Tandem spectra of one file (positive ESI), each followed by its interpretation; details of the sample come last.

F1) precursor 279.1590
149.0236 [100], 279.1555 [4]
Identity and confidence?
Likely formula C16H22O4 ([M+H]+, ion C16H23O4+). Class: Benzene and substituted derivatives. Eluted at 1243 s.
Peak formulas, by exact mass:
  149.0236: C8H5O3+
Ranked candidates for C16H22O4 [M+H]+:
  Dibutyl phthalate, CCCCOC(=O)c1ccccc1C(=O)OCCCC 0.30
  Diisobutyl phthalate, CC(C)COC(=O)c1ccccc1C(=O)OCC(C)C 0.07
  Octyl hydrogen phthalate, CCCCCCCCOC(=O)c1ccccc1C(=O)O 0.06
  something else 0.57

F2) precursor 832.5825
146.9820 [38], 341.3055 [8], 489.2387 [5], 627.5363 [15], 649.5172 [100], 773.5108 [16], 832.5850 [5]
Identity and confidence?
A weak lead: PC 38:4, C46H84NO8P, [M+Na]+. Eluted at 1230 s.
Peak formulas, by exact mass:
  146.9820: C2H5NaO4P+
  341.3055: C21H41O3+
  489.2387: C25H39NaO6P+
  627.5363: C41H71O4+
  773.5108: C43H75NaO8P+ (loss of C3H9N)
  832.5850: C46H84NNaO8P+ precursor

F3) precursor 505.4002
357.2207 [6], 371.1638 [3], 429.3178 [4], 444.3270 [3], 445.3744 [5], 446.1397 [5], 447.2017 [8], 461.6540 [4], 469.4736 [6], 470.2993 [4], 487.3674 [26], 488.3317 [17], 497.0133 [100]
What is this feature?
Tentative composition C30H53N2O4+. A better scan would help confirm this. Much of the strong signal is not assigned to this ion. Eluted at 1147 s.

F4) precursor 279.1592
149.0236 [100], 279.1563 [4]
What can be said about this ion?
Likely formula C16H22O4 ([M+H]+, ion C16H23O4+). Class: Benzene and substituted derivatives. Eluted at 1191 s.
Peak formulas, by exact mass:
  149.0236: C8H5O3+
  279.1563: C16H23O4+ precursor
Ranked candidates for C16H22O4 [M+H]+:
  Diisobutyl phthalate, CC(C)COC(=O)c1ccccc1C(=O)OCC(C)C 0.30
  Dibutyl phthalate, CCCCOC(=O)c1ccccc1C(=O)OCCCC 0.07
  Octyl hydrogen phthalate, CCCCCCCCOC(=O)c1ccccc1C(=O)O 0.06
  something else 0.57

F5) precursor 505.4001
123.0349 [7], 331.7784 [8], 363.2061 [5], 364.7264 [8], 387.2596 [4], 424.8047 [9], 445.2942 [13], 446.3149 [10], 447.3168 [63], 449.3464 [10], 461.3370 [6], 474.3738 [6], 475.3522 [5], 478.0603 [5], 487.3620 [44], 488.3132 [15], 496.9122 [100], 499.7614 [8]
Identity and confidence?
Tentative composition C30H53N2O4+. A better scan would help confirm this. Eluted at 1234 s.

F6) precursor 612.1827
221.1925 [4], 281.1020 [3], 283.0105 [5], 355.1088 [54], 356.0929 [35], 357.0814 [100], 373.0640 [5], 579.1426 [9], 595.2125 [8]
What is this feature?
Reads as siloxane background ion. A better scan would help confirm this. Eluted at 1222 s.

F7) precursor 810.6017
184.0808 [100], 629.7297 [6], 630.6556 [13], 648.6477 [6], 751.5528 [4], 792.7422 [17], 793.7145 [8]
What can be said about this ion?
Tentative composition C46H85NO8P+. A better scan would help confirm this. Eluted at 1175 s.

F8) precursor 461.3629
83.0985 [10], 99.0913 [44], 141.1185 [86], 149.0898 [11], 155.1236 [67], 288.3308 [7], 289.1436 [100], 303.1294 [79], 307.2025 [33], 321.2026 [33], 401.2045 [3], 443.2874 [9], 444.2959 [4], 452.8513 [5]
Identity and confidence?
The ion is C29H49O4+. A better scan would help confirm this. Much of the strong signal is not assigned to this ion. Eluted at 1143 s.

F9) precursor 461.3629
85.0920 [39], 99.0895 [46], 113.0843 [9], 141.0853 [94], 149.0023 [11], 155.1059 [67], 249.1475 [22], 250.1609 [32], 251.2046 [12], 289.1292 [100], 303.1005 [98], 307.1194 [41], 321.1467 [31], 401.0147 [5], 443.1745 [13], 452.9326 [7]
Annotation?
The ion is C29H49O4+. A better scan would help confirm this. Much of the strong signal is not assigned to this ion. Eluted at 1164 s.

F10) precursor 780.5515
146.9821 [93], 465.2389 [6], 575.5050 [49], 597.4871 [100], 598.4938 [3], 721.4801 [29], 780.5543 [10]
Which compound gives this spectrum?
Likely formula C42H80NO8P ([M+Na]+, ion C42H80NNaO8P+). Class: Glycerophospholipids. Eluted at 1128 s.
Peak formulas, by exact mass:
  146.9821: C2H5NaO4P+
  465.2389: C23H39NaO6P+
  575.5050: C37H67O4+
  721.4801: C39H71NaO8P+ (loss of C3H9N)
  780.5543: C42H80NNaO8P+ precursor

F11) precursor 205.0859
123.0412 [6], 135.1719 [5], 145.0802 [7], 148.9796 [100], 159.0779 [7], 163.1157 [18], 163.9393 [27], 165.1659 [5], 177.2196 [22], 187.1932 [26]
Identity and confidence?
Tentative composition C12H13O3+. A better scan would help confirm this. Much of the strong signal is not assigned to this ion. Eluted at 1197 s.

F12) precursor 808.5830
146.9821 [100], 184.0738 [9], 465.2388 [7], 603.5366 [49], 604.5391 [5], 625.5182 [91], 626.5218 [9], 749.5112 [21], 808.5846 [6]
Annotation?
The ion is C44H84NNaO8P+. Class: Glycerophospholipids. Eluted at 1244 s.
Peak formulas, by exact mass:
  146.9821: C2H5NaO4P+
  465.2388: C23H39NaO6P+
  603.5366: C39H71O4+
  749.5112: C41H75NaO8P+ (loss of C3H9N)
  808.5846: C44H84NNaO8P+ precursor

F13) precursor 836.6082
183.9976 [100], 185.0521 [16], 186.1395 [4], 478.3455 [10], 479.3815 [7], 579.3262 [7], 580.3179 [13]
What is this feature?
Tentative composition C44H86NO13+. A better scan would help confirm this. Much of the strong signal is not assigned to this ion. Eluted at 1207 s.

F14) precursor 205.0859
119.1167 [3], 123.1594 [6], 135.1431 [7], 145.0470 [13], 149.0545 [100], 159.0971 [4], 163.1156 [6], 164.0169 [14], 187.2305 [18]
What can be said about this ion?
Tentative composition C12H13O3+. A better scan would help confirm this. Much of the strong signal is not assigned to this ion. Eluted at 1126 s.

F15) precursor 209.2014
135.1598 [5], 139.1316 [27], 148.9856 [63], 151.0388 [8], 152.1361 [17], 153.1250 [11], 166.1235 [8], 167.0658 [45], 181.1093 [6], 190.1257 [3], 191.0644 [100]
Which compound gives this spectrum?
The ion is C13H25N2+. A better scan would help confirm this. Much of the strong signal is not assigned to this ion. Eluted at 1151 s.

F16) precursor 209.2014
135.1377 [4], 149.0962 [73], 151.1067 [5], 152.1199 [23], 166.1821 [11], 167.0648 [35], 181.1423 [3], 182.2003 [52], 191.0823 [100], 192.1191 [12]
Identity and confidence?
The ion is C13H25N2+. A better scan would help confirm this. Much of the strong signal is not assigned to this ion. Eluted at 1184 s.

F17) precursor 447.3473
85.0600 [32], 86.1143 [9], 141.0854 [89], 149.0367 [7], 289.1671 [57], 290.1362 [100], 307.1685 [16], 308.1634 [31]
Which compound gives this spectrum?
Tentative composition C28H47O4+. A better scan would help confirm this. Much of the strong signal is not assigned to this ion. Eluted at 1167 s.

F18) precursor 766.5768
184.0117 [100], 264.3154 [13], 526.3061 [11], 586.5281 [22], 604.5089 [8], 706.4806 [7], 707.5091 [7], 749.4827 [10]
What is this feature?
Tentative composition C44H81NO7P+. A better scan would help confirm this. Eluted at 1173 s.

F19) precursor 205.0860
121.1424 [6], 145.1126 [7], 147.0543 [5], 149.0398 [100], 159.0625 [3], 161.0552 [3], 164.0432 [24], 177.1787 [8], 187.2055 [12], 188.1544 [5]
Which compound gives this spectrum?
Reads as siloxane background ion. A better scan would help confirm this. Eluted at 1242 s.

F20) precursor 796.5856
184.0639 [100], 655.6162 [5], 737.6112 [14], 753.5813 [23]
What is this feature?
Tentative composition C45H83NO8P+. Eluted at 1178 s.

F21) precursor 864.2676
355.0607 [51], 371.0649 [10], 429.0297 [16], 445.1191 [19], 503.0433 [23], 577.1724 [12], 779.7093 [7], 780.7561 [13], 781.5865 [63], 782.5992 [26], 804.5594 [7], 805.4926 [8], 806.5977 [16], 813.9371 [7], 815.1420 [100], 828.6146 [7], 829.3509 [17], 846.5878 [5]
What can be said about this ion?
Reads as siloxane background ion. A better scan would help confirm this. Eluted at 1130 s.

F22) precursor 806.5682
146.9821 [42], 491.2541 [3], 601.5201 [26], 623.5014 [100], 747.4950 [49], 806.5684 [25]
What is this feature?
Tentative composition C44H82NNaO8P+. Class: Glycerophospholipids. A better scan would help confirm this. Eluted at 1164 s.
Peak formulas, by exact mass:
  146.9821: C2H5NaO4P+
  601.5201: C39H69O4+
  747.4950: C41H73NaO8P+ (loss of C3H9N)
  806.5684: C44H82NNaO8P+ precursor

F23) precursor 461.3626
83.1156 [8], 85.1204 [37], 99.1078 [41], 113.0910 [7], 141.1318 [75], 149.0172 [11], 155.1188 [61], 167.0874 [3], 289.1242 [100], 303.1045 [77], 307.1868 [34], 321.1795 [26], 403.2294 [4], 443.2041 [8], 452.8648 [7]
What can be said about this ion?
The ion is C29H49O4+. A better scan would help confirm this. Much of the strong signal is not assigned to this ion. Eluted at 1200 s.

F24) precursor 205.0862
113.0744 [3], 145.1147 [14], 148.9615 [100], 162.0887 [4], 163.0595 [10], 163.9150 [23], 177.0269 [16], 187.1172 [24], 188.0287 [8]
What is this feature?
Tentative composition C12H13O3+. A better scan would help confirm this. Much of the strong signal is not assigned to this ion. Eluted at 1170 s.

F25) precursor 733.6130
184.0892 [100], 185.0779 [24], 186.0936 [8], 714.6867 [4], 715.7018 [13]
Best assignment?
Tentative composition C42H86O7P+. A better scan would help confirm this. Eluted at 1212 s.
Peak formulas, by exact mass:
  184.0892: C13H12O+•

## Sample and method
Mass spectrometer: LTQ Velos ETD
Sample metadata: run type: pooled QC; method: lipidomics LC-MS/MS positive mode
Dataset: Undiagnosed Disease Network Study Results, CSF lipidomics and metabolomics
